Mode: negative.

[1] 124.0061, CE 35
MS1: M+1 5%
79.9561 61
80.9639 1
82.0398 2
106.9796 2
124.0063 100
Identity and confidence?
Likely inorganic or metal-containing ion. (p = 0.80). tR 11.0 min.

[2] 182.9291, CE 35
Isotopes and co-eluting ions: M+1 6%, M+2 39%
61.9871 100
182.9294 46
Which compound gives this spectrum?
Likely inorganic or metal-containing ion. This scan alone may not settle the call. (p = 0.78). tR 11.0 min.

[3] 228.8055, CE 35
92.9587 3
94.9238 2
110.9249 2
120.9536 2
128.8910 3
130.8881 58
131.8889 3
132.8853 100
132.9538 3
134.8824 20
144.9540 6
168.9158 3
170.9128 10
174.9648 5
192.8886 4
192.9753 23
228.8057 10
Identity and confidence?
Likely inorganic or metal-containing ion. (p = 0.80) The spectrum may be mixed. tR 11.1 min.

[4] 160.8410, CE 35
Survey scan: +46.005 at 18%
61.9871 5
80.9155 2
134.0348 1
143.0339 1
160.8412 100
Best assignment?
Likely inorganic or metal-containing ion. (p = 0.80). tR 11.1 min.

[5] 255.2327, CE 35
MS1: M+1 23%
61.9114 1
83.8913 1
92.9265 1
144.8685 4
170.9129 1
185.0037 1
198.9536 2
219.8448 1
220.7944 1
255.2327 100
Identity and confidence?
Ion formula probably C16H31O2-. tR 11.1 min.

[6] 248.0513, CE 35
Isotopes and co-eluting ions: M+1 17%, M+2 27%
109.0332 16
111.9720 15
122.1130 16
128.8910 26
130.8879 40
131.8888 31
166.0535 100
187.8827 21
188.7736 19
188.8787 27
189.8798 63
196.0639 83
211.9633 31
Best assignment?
Likely inorganic or metal-containing ion. (p = 0.80). tR 11.2 min.

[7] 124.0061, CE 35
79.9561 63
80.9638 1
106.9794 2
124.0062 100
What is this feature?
Likely inorganic or metal-containing ion. (p = 0.80). tR 11.2 min.

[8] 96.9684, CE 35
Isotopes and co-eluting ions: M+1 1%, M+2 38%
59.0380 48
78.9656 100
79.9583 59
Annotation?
Likely inorganic or metal-containing ion. This scan alone may not settle the call. (p = 0.78). tR 11.2 min.

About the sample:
Mass spectrometer: Q Exactive
Sample: method: HILIC negative mode DDA; run type: pooled QC; material: Marine particulate matter; chromatography: HILIC; SeQuant ZIC- pHILIC (150 x 2.1mm,5um)
Title: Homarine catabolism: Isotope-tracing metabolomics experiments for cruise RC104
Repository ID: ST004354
